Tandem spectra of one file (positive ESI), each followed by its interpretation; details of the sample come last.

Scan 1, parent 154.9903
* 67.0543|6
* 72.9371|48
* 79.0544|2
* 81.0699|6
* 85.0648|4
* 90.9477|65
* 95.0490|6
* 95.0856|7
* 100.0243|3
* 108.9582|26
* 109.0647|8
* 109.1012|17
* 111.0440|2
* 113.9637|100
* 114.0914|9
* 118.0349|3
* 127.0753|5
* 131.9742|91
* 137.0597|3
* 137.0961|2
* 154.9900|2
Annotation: Reads as inorganic or metal-containing ion. Observed at 1.3 min.

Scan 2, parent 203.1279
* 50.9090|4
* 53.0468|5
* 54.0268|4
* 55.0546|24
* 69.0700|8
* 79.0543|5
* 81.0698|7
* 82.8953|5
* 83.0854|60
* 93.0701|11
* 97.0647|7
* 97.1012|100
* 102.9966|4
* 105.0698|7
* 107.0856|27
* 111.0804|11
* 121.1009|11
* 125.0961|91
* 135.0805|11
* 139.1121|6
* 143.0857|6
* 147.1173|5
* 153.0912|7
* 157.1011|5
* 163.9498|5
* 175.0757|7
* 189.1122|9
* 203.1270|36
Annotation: [M+H]+ of C10H18O4; a weak lead is COC(=O)CCCCCCCC(=O)O or something close to it. Observed at 1.4 min.
Candidates for C10H18O4 [M+H]+, with the chance of each: COC(=O)CCCCCCCC(=O)O 37%; Sebacic acid, O=C(O)CCCCCCCCC(=O)O 9%; none of these 54%

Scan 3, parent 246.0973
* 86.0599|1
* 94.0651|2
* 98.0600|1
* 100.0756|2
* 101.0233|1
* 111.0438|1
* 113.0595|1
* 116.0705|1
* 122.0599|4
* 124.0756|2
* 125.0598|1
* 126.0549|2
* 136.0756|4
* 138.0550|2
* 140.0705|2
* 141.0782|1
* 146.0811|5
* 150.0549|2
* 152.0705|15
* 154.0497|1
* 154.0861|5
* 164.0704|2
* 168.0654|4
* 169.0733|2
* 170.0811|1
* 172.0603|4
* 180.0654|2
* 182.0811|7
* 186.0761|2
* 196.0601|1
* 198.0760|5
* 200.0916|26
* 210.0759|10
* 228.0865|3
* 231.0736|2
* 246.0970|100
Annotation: [M+H]+ of C10H15NO6; best candidate, uncertain: Mycosporine glycine, COC1=C(NCC(=O)O)CC(O)(CO)CC1=O. Class: Carboxylic acids and derivatives. Observed at 1.5 min.
Candidates for C10H15NO6 [M+H]+, with the chance of each: Mycosporine glycine, COC1=C(NCC(=O)O)CC(O)(CO)CC1=O 53%; none of these 47%

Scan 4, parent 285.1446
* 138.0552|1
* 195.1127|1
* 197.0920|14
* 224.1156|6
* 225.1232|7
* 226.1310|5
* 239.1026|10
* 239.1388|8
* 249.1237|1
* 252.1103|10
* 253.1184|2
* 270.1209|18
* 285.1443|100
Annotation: [M+H]+ of C13H20N2O5, probably Palythene, CC=CNC1=C(OC)C(=NCC(=O)O)CC(O)(CO)C1. Class: Carboxylic acids and derivatives. Observed at 1.5 min.
Candidates for C13H20N2O5 [M+H]+, with the chance of each: Palythene, CC=CNC1=C(OC)C(=NCC(=O)O)CC(O)(CO)C1 76%; none of these 24%

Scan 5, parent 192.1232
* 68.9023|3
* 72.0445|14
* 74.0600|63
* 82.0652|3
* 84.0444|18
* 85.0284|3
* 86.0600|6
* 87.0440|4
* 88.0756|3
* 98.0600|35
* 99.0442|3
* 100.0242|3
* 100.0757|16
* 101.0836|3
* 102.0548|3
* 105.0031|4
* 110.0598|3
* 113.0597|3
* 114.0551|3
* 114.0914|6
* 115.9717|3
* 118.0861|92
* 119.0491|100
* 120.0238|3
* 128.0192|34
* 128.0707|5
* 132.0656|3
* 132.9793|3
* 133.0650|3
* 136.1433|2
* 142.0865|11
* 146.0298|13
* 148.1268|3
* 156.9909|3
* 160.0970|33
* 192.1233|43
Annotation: Ion C8H18NO4+, likely [M+H]+ of C8H17NO4; structure open. Observed at 1.5 min.

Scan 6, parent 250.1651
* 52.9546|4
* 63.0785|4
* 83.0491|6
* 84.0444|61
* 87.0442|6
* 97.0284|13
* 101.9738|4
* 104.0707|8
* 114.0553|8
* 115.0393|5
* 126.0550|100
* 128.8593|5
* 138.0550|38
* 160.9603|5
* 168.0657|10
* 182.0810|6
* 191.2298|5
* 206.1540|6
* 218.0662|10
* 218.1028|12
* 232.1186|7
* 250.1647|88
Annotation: Fragments with one fitting formula: 104.0707 C4H10NO2+, 87.0442 C4H7O2+. Observed at 1.5 min.

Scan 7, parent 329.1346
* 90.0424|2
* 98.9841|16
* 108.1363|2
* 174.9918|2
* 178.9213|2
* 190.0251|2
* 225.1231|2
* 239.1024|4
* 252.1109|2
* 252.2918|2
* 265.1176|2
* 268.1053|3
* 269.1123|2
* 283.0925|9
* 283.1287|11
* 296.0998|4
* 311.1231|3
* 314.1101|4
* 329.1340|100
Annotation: Ion C14H21N2O7+, likely [M+H]+ of C14H20N2O7; structure open. Class: Carboxylic acids and derivatives. Observed at 1.5 min.
Candidates for C14H20N2O7 [M+H]+, with the chance of each: CC=C(NC1=C(OC)C(=NCC(=O)O)CC(O)(CO)C1)C(=O)O 48%; COC1=C(NCC(=O)O)CC(=CO)C=C1NC(C(=O)O)C(C)O 10%; none of these 42%

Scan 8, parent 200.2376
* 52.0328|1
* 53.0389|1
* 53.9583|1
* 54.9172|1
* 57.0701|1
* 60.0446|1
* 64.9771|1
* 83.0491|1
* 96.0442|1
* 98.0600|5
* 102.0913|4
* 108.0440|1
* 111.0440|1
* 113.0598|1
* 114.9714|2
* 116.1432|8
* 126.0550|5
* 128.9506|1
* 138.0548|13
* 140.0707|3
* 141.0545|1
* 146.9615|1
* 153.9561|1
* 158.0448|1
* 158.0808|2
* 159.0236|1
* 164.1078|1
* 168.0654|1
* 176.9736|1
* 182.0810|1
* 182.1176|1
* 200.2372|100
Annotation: Ion formula probably C13H30N+. The call may need more than this one scan. Observed at 1.6 min.

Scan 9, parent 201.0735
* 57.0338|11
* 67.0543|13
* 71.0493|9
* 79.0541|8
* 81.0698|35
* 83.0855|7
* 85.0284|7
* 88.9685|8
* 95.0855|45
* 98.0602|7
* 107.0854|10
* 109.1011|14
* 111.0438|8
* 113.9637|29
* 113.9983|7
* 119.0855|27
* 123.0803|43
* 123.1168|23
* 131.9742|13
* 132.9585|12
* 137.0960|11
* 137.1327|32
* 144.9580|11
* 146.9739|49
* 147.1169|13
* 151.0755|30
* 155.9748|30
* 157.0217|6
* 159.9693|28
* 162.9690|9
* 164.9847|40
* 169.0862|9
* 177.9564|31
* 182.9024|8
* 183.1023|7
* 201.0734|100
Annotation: Fragments with one fitting formula: 98.0602 C5H8NO+, 71.0493 C4H7O+, 57.0338 C3H5O+. Observed at 1.7 min.

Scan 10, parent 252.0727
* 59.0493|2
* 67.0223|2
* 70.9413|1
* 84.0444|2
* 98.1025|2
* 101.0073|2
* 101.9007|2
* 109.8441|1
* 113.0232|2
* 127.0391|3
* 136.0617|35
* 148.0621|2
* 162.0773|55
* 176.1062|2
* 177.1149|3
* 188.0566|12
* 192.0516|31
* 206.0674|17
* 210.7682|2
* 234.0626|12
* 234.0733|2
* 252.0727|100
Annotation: [M+H]+ of C9H9N5O4; best candidate, uncertain: 2-(9H-purin-6-ylamino)butanedioic acid, O=C(O)CC(Nc1ncnc2[nH]cnc12)C(=O)O. Class: Carboxylic acids and derivatives. Observed at 1.7 min.
Candidates for C9H9N5O4 [M+H]+, with the chance of each: 2-(9H-purin-6-ylamino)butanedioic acid, O=C(O)CC(Nc1ncnc2[nH]cnc12)C(=O)O 70%; none of these 30%

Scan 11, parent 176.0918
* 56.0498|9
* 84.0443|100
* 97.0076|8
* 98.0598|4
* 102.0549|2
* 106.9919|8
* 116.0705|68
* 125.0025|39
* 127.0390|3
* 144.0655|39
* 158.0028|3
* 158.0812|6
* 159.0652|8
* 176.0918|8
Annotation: [M+H]+ of C7H13NO4; best candidate, uncertain: dimethyl 2-aminopentanedioate, COC(=O)CCC(N)C(=O)OC. Class: Carboxylic acids and derivatives. Observed at 1.7 min.
Candidates for C7H13NO4 [M+H]+, with the chance of each: dimethyl 2-aminopentanedioate, COC(=O)CCC(N)C(=O)OC 68%; none of these 32%

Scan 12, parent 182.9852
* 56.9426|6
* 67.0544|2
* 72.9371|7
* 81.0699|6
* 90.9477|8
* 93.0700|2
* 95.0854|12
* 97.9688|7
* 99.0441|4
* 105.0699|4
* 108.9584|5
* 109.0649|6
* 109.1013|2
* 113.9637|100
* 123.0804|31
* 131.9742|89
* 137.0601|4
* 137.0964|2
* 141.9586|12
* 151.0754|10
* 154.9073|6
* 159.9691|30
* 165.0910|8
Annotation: Reads as inorganic or metal-containing ion. This scan alone may not settle the call. Observed at 1.7 min.

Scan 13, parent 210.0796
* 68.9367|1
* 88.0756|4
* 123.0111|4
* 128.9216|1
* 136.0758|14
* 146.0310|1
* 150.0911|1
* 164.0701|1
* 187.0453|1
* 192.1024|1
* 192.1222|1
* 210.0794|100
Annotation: Fragments with one fitting formula: 88.0756 C4H10NO+. Observed at 1.8 min.

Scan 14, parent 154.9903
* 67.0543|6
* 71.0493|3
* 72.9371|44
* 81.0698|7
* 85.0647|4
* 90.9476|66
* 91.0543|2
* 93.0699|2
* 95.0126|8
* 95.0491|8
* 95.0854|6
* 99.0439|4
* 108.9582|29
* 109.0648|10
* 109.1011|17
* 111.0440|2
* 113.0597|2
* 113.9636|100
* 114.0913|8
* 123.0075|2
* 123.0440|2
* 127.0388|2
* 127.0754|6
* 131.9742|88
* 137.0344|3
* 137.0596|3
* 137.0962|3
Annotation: Reads as inorganic or metal-containing ion. Observed at 1.8 min.

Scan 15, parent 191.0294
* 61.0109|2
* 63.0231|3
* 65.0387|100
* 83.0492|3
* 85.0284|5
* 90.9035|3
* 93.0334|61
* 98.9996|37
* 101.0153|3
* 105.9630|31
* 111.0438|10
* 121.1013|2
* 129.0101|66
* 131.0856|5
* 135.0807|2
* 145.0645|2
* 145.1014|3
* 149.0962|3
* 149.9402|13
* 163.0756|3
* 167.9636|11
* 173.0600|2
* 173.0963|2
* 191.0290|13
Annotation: Ranked ion formulas (unconfirmed): C7H12O2PS+ (score 0.10, explains 64%). Fragments with one fitting formula: 111.0438 C6H7O2+, 65.0387 C5H5+. Observed at 1.9 min.

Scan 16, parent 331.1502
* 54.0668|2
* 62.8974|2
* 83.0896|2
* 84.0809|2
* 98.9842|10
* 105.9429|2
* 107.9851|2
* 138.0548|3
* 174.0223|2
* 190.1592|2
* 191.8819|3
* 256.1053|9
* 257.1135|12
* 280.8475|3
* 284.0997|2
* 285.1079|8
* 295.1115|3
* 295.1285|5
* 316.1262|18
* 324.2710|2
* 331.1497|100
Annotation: Ion C14H23N2O7+, likely [M+H]+ of C14H22N2O7; structure open. Class: Carboxylic acids and derivatives. This scan alone may not settle the call. Observed at 2.0 min.

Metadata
Listed for the study as a whole: Synechococcus, environmental samples
Instrument: Q Exactive
Preparation in this study: Positive mode LC-MS/MS on a Q Exactive; marine dissolved organic matter and algal extracts.
Study design: Interlaboratory comparison of LC-MS/MS profiling of marine dissolved organic matter and algal extracts. Samples from one lab were run in positive mode with replicate injections.
Sample: method: positive mode MS/MS, Q Exactive
Title: DOM Interlab-LCMS 2021 - lab22
Tags: interlab study, DOM
Repository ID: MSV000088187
